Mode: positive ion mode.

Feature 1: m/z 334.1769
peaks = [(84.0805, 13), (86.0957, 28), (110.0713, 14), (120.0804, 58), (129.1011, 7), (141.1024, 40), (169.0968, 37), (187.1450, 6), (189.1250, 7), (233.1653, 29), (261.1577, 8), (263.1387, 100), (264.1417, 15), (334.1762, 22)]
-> [M+H]+ of C17H23N3O4; probably Ala-Pro-Phe, CC(N)C(=O)N1CCCC1C(=O)NC(Cc1ccccc1)C(=O)O or a near isomer. Class: Polypeptides. Confidence 0.72. RT = 2.2 min.
Structure candidates for C17H23N3O4 [M+H]+, most likely first: Ala-Pro-Phe, CC(N)C(=O)N1CCCC1C(=O)NC(Cc1ccccc1)C(=O)O: 0.72; none of these: 0.28
Peaks: 84.0805 C5H10N+; 86.0957 C5H12N+; 110.0713 C5H8N3+; 129.1011 C6H13N2O+; 141.1024 C7H13N2O+; 169.0968 C8H13N2O2+; 187.1450 C9H19N2O2+; 233.1653 C14H21N2O+; 261.1577 C15H21N2O2+ (loss of C2H3NO2); 263.1387 C14H19N2O3+ (loss of C3H5NO); 334.1762 precursor

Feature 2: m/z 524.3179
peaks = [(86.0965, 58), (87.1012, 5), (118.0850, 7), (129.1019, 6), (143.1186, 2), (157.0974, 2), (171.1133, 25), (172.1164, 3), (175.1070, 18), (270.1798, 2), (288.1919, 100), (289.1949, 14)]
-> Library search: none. Formula: undetermined. Small ions: 118.0850 C5H12NO2+, 86.0965 C5H12N+. RT = 2.0 min

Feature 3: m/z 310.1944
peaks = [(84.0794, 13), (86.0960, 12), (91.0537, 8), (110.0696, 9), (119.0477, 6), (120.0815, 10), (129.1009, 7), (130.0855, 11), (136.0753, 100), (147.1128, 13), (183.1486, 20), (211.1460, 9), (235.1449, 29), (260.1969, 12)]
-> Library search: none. Ranked ion formulas (unconfirmed): C16H28N3OS+ (score 0.10, explains 53%). Small ions: 91.0537 C7H7+, 86.0960 C5H12N+. RT = 2.1 min

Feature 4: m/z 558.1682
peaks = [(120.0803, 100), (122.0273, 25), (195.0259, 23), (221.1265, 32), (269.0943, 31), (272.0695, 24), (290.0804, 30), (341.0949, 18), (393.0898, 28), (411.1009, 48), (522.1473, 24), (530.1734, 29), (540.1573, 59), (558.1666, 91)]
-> Ion C22H32N5O8S2+, likely [M+H]+ of C22H31N5O8S2; structure open. Confidence 0.85. RT = 2.1 min.
Peaks: 122.0273 C3H8NO2S+; 522.1473 C22H28N5O6S2+ (loss of 2 H2O); 530.1734 C21H32N5O7S2+ (loss of CO); 540.1573 C22H30N5O7S2+ (loss of H2O); 558.1666 precursor

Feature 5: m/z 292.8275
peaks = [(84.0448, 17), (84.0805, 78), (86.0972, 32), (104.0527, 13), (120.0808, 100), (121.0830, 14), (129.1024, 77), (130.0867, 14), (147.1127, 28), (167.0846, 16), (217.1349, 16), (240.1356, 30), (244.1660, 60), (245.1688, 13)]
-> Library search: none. Formula: undetermined. Small ions: 86.0972 C5H12N+, 84.0805 C5H10N+, 84.0448 C4H6NO+. RT = 2.3 min

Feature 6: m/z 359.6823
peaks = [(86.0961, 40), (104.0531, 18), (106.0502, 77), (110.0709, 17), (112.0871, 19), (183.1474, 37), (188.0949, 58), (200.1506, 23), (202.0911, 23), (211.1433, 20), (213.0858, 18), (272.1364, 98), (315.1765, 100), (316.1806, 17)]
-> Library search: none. Formula: undetermined. Small ions: 106.0502 C3H8NO3+, 86.0961 C5H12N+. RT = 2.1 min

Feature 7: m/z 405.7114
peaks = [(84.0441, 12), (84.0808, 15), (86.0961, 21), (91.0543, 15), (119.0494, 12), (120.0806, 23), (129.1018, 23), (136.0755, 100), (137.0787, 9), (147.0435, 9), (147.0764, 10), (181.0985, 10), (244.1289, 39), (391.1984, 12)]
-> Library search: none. Formula: undetermined. Small ions: 91.0543 C7H7+, 86.0961 C5H12N+, 84.0808 C5H10N+, 84.0441 C4H6NO+. RT = 2.2 min

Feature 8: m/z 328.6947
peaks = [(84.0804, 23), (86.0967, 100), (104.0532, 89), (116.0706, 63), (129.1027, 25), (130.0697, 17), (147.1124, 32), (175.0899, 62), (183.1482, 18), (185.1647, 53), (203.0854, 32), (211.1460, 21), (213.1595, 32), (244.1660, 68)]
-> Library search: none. Formula: undetermined. Small ions: 116.0706 C5H10NO2+, 86.0967 C5H12N+, 84.0804 C5H10N+. RT = 2.1 min

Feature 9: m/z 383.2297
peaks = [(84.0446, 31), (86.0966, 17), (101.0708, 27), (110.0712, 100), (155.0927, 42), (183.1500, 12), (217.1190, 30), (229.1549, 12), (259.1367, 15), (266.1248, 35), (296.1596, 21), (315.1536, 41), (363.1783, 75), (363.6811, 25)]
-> Ion C18H31N4O5+, likely [M+H]+ of C18H30N4O5; structure open. Class: Polypeptides. A better scan would help confirm this. Confidence 0.90. RT = 2.1 min.
Structure candidates for C18H30N4O5 [M+H]+, most likely first: CC(C)CC(NC(=O)C1CCCN1C(=O)CNC(=O)C1CCCN1)C(=O)O (in silico): 0.07; CCC(C)C(NC(=O)C1CCCN1C(=O)CNC(=O)C1CCCN1)C(=O)O (in silico): 0.06; none of these: 0.87
Peaks: 84.0446 C4H6NO+; 86.0966 C5H12N+; 101.0708 C4H9N2O+; 110.0712 C5H8N3+; 155.0927 C6H11N4O+; 183.1500 C10H19N2O+; 217.1190 C9H17N2O4+; 229.1549 C11H21N2O3+; 266.1248 C13H18N2O4+•; 296.1596 C14H22N3O4+ (loss of C4H9NO)

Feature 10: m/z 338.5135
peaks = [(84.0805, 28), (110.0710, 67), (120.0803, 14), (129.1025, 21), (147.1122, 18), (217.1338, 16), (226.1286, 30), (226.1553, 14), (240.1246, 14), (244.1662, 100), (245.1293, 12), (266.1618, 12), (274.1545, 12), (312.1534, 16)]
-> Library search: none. Formula: undetermined. Small ions: 84.0805 C5H10N+. RT = 2.1 min

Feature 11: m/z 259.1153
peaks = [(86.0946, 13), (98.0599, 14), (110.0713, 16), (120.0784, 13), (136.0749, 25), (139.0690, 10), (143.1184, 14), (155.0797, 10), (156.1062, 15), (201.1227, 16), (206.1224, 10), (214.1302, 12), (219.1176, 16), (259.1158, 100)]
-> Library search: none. Formula: undetermined. Small ions: 143.1184 C7H15N2O+. RT = 2.0 min

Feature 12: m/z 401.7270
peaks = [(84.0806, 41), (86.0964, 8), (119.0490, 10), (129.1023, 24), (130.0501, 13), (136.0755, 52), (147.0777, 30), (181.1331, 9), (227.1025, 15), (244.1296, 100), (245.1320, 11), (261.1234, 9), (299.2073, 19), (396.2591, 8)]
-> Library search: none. Formula: undetermined. Small ions: 130.0501 C5H8NO3+, 86.0964 C5H12N+, 84.0806 C5H10N+. RT = 2.2 min

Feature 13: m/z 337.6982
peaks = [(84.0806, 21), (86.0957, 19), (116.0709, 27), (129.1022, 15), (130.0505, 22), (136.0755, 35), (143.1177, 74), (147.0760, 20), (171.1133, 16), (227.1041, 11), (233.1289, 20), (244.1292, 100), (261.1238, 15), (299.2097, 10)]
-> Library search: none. Formula: undetermined. Small ions: 130.0505 C5H8NO3+, 116.0709 C5H10NO2+, 86.0957 C5H12N+, 84.0806 C5H10N+. RT = 2.3 min

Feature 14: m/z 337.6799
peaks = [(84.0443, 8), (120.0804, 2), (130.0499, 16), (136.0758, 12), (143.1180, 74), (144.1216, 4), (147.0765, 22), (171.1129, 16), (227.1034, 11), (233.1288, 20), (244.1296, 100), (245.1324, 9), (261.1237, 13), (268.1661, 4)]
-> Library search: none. Formula: undetermined. Small ions: 130.0499 C5H8NO3+, 84.0443 C4H6NO+. RT = 2.3 min

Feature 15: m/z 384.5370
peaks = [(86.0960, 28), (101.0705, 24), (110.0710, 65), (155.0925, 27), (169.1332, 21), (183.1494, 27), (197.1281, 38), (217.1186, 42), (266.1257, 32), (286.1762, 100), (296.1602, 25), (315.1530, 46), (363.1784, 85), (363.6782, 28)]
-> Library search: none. Formula: undetermined. Small ions: 101.0705 C4H9N2O+, 86.0960 C5H12N+. RT = 2.0 min

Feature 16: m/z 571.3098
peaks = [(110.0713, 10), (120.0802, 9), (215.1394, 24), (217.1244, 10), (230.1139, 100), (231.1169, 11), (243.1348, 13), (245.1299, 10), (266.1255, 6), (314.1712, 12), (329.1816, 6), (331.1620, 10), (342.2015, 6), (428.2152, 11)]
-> Tentatively CCC(C)C(NC(=O)C(N)CCC(=O)O)C(=O)NC(C(=O)N1CCCC1C(=O)NC(CC(N)=O)C(=O)O)C(C)C or a related isomer (C25H42N6O9, [M+H]+). Confidence 0.51. RT = 2.2 min.
Structure candidates for C25H42N6O9 [M+H]+, most likely first: CCC(C)C(NC(=O)C(N)CCC(=O)O)C(=O)NC(C(=O)N1CCCC1C(=O)NC(CC(N)=O)C(=O)O)C(C)C: 0.13; none of these: 0.87
Peaks: 110.0713 C5H8N3+; 215.1394 C10H19N2O3+; 230.1139 C9H16N3O4+; 245.1299 C14H17N2O2+; 266.1255 C11H16N5O3+; 314.1712 C14H24N3O5+; 331.1620 C13H23N4O6+; 342.2015 C16H28N3O5+

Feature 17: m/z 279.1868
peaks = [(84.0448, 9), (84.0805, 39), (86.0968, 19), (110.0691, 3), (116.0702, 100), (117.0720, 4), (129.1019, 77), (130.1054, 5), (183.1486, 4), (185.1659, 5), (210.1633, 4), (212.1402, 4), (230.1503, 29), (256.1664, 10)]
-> Tentative composition C19H23N2+. A better scan would help confirm this. Some main peaks are unassigned, so the spectrum may be mixed. RT = 2.1 min

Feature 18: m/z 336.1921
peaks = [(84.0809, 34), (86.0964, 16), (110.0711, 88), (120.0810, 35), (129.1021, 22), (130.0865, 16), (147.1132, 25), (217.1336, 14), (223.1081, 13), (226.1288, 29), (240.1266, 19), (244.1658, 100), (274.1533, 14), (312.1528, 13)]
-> Tentatively Leu-Phe-Gly, CC(C)CC(N)C(=O)NC(Cc1ccccc1)C(=O)NCC(=O)O or a related isomer (C17H25N3O4, [M+H]+). Class: Polypeptides. A better scan would help confirm this. Confidence 0.52. RT = 2.1 min.
Structure candidates for C17H25N3O4 [M+H]+, most likely first: Leu-Phe-Gly, CC(C)CC(N)C(=O)NC(Cc1ccccc1)C(=O)NCC(=O)O: 0.31; Ile-Phe-Gly, CCC(C)C(N)C(=O)NC(Cc1ccccc1)C(=O)NCC(=O)O: 0.05; none of these: 0.64
Peaks: 84.0809 C5H10N+; 86.0964 C5H12N+; 110.0711 C5H8N3+; 129.1021 C6H13N2O+; 130.0865 C6H12NO2+; 147.1132 C6H15N2O2+; 217.1336 C13H17N2O+; 223.1081 C11H15N2O3+; 240.1266 C15H16N2O+•; 244.1658 C11H22N3O3+ (loss of C6H4O); 274.1533 C15H20N3O2+ (loss of C2H6O2)

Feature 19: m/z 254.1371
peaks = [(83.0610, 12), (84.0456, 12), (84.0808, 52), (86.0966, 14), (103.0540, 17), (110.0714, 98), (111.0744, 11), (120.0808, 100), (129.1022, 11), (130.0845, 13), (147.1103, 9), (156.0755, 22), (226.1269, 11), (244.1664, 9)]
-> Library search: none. Formula: undetermined. Small ions: 103.0540 C8H7+, 86.0966 C5H12N+, 84.0808 C5H10N+, 83.0610 C4H7N2+. RT = 2.1 min

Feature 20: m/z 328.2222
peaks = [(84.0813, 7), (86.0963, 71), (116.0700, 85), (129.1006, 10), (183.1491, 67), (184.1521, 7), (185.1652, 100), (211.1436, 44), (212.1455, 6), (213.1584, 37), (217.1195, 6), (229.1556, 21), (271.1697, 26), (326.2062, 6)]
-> Tentatively Ile-Val-Pro, CCC(C)C(N)C(=O)NC(C(=O)N1CCCC1C(=O)O)C(C)C or a related isomer (C16H29N3O4, [M+H]+). Class: Carboxylic acids and derivatives. Confidence 0.52. RT = 2.0 min.
Structure candidates for C16H29N3O4 [M+H]+, most likely first: Val-Leu-Pro, CC(C)CC(NC(=O)C(N)C(C)C)C(=O)N1CCCC1C(=O)O: 0.29; Val-Ile-Pro, CCC(C)C(NC(=O)C(N)C(C)C)C(=O)N1CCCC1C(=O)O: 0.15; Ile-Val-Pro, CCC(C)C(N)C(=O)NC(C(=O)N1CCCC1C(=O)O)C(C)C: 0.03; Leu-Val-Pro, CC(C)CC(N)C(=O)NC(C(=O)N1CCCC1C(=O)O)C(C)C: 0.03; none of these: 0.50
Peaks: 84.0813 C5H10N+; 86.0963 C5H12N+; 116.0700 C5H10NO2+; 183.1491 C10H19N2O+; 185.1652 C10H21N2O+; 211.1436 C11H19N2O2+; 213.1584 C11H21N2O2+; 217.1195 C9H17N2O4+; 229.1556 C11H21N2O3+ (loss of C5H9NO)

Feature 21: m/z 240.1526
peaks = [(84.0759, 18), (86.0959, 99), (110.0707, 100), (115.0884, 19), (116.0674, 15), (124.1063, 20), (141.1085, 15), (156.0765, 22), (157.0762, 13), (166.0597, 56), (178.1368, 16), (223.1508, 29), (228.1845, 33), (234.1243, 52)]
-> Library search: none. Formula: undetermined. Small ions: 86.0959 C5H12N+. RT = 2.0 min

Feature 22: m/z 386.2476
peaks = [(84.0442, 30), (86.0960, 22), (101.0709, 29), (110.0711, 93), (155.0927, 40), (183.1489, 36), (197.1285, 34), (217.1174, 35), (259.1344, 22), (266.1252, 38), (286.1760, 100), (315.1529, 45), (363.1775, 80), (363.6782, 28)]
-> Tentative composition C18H33N4O5+. What was isolated is the M+1 isotope of that ion. Confidence 0.73. RT = 2.0 min

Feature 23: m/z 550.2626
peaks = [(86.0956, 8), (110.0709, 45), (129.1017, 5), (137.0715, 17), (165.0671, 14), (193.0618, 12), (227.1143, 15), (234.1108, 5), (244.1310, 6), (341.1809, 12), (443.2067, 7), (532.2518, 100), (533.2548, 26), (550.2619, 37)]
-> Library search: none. Formula: undetermined. Precursor loses H2O to 532.2518. Small ions: 86.0956 C5H12N+. RT = 2.2 min

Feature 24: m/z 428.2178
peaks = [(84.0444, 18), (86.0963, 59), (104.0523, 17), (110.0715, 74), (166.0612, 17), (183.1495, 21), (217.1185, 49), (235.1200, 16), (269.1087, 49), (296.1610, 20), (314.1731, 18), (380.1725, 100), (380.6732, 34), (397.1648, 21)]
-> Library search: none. Formula: undetermined. Small ions: 86.0963 C5H12N+, 84.0444 C4H6NO+. RT = 2.3 min

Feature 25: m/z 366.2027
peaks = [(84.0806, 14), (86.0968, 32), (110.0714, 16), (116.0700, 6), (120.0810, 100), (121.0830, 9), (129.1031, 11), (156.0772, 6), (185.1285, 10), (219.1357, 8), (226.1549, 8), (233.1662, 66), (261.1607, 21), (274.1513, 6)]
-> Tentatively Phe-Leu-Ser, CC(C)CC(NC(=O)C(N)Cc1ccccc1)C(=O)NC(CO)C(=O)O or a related isomer (C18H27N3O5, [M+H]+). Class: Polypeptides. Confidence 0.52. RT = 2.1 min.
Structure candidates for C18H27N3O5 [M+H]+, most likely first: Phe-Ile-Ser, CCC(C)C(NC(=O)C(N)Cc1ccccc1)C(=O)NC(CO)C(=O)O: 0.17; Phe-Leu-Ser, CC(C)CC(NC(=O)C(N)Cc1ccccc1)C(=O)NC(CO)C(=O)O: 0.17; Leu-Phe-Ser, CC(C)CC(N)C(=O)NC(Cc1ccccc1)C(=O)NC(CO)C(=O)O: 0.03; none of these: 0.63
Peaks: 84.0806 C5H10N+; 86.0968 C5H12N+; 110.0714 C5H8N3+; 116.0700 C5H10NO2+; 129.1031 C6H13N2O+; 156.0772 C6H10N3O2+; 185.1285 C9H17N2O2+; 226.1549 C11H20N3O2+; 233.1662 C14H21N2O+; 261.1607 C15H21N2O2+

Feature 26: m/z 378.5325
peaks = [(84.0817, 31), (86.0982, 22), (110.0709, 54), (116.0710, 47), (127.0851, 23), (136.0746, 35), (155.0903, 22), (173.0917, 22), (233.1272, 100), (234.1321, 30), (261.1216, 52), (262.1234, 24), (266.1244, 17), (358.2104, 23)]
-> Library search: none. Formula: undetermined. Small ions: 116.0710 C5H10NO2+, 84.0817 C5H10N+. RT = 2.0 min

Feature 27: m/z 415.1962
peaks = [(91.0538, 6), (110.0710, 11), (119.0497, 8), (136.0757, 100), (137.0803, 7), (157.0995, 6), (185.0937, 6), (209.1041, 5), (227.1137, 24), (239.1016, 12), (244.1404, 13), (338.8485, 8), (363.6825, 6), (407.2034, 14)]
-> Ion C21H27N4O5+, likely [M+H]+ of C21H26N4O5; structure open. A better scan would help confirm this. Confidence 0.73. RT = 2.1 min.
Peaks: 91.0538 C7H7+; 110.0710 C5H8N3+; 119.0497 C8H7O+; 136.0757 C8H10NO+; 209.1041 C9H13N4O2+; 227.1137 C9H15N4O3+; 239.1016 C11H15N2O4+

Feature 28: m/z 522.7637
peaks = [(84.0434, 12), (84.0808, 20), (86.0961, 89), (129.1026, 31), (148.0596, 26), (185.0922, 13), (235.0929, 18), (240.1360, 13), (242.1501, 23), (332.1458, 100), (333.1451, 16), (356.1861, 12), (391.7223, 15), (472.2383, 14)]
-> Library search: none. Formula: undetermined. Small ions: 86.0961 C5H12N+, 84.0808 C5H10N+. RT = 2.1 min

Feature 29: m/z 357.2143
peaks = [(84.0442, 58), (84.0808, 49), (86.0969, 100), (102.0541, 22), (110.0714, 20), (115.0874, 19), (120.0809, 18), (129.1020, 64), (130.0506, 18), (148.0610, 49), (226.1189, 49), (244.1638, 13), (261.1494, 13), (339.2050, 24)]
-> Ion C16H29N4O5+, likely [M+H]+ of C16H28N4O5; structure open. Confidence 0.85. RT = 2.3 min.
Peaks: 84.0442 C4H6NO+; 84.0808 C5H10N+; 86.0969 C5H12N+; 102.0541 C4H8NO2+; 110.0714 C5H8N3+; 115.0874 C5H11N2O+; 129.1020 C6H13N2O+; 130.0506 C5H8NO3+; 148.0610 C5H10NO4+; 226.1189 C10H16N3O3+; 244.1638 C11H22N3O3+; 339.2050 C16H27N4O4+ (loss of H2O)

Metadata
Source given for the study: Homo sapiens
Acquired on: maXis
Preparation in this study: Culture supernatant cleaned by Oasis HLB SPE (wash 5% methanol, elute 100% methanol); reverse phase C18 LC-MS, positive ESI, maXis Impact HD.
Extract: SPE, 100% methanol elution
Medium: tryptic soy broth
Method: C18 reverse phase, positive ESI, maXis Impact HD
Material: culture supernatant
Strain: Klebsiella oxytoca MIT 10-5245
Setting: aerobic
Project: HMP cultures full set
